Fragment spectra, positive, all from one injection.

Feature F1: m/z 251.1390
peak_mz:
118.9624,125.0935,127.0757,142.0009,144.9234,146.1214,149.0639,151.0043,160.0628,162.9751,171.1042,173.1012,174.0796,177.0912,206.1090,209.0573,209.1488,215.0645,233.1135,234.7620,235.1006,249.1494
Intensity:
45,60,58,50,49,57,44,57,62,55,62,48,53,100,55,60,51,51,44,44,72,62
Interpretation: Tentative composition C13H19N2O3+. Eluted at 3.2 min.

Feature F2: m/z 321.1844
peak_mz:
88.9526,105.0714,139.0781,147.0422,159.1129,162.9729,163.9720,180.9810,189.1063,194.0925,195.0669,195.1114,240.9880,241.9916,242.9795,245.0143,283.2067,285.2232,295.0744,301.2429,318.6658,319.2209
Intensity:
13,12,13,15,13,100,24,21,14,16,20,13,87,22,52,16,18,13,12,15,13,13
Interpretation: Tentative composition C20H26NaO2+. This ion alone may not settle the call. Some main peaks are unassigned, so the spectrum may be mixed. Eluted at 3.7 min.

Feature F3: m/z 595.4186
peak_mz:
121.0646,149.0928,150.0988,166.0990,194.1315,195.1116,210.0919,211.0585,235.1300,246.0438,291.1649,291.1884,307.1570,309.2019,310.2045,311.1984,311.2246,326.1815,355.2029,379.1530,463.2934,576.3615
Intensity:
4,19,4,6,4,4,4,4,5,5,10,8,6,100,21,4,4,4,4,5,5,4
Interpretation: Tentative composition C32H60NaO8+. This scan alone may not settle the call. Eluted at 4.9 min.
Peaks: 149.0928 C8H14NaO+ | 307.1570 C17H23O5+ | 309.2019 C16H30NaO4+

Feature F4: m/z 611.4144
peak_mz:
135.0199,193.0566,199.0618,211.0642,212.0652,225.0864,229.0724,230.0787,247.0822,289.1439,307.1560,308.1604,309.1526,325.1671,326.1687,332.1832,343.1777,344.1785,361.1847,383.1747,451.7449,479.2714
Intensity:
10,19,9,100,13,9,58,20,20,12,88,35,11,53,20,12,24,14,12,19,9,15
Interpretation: Tentative composition C33H56N4NaO5+. This ion alone may not settle the call. Eluted at 5.0 min.
Peaks: 479.2714 C28H40NaO5+

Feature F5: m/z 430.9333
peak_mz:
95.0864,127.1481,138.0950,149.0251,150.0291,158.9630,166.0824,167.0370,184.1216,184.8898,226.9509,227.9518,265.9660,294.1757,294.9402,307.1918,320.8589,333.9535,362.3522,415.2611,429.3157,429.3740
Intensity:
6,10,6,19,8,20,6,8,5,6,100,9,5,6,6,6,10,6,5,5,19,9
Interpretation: Reads as inorganic or metal-containing ion. This scan alone may not settle the call. Eluted at 10.9 min.

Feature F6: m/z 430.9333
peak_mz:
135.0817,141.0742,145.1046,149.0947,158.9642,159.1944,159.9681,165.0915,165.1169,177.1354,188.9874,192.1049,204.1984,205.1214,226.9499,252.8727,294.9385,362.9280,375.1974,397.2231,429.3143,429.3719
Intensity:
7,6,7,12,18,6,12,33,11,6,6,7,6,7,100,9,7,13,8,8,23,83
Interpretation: Reads as inorganic or metal-containing ion. This scan alone may not settle the call. Eluted at 11.5 min.

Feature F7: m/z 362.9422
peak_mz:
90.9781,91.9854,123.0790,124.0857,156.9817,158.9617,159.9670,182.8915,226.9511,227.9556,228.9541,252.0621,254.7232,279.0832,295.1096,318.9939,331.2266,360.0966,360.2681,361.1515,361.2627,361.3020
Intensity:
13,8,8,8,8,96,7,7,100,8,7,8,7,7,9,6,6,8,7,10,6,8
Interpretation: Reads as inorganic or metal-containing ion. Eluted at 11.7 min.

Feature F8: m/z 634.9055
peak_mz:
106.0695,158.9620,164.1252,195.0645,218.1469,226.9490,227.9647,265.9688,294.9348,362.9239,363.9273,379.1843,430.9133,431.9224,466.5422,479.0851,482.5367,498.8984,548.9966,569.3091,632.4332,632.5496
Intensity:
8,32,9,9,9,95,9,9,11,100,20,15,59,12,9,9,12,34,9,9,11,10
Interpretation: Reads as inorganic or metal-containing ion. Eluted at 11.9 min.

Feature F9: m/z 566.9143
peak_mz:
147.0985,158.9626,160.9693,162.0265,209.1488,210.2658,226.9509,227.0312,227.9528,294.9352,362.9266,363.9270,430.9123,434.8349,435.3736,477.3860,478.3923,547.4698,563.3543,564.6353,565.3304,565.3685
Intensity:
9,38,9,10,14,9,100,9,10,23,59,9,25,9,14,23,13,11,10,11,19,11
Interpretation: Reads as inorganic or metal-containing ion. This scan alone may not settle the call. Eluted at 11.9 min.

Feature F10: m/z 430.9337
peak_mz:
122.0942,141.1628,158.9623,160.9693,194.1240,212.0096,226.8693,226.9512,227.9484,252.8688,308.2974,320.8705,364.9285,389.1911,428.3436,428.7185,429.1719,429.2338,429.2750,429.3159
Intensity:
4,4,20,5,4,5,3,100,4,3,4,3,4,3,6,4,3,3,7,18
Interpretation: Reads as inorganic or metal-containing ion. Eluted at 12.3 min.

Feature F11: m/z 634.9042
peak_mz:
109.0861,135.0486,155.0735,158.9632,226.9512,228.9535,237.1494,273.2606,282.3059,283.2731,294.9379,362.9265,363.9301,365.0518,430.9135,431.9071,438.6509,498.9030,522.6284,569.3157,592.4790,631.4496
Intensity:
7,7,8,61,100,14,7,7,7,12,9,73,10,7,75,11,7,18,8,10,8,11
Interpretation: Reads as inorganic or metal-containing ion. Eluted at 12.5 min.

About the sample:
Organism or sample type: Cyanobacteria
Acquired on: maXis
Preparation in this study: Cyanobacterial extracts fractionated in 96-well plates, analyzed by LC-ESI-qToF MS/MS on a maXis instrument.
Sample metadata: method: LC-ESI-qToF MS/MS, maXis
Dataset: Cyanobacteria
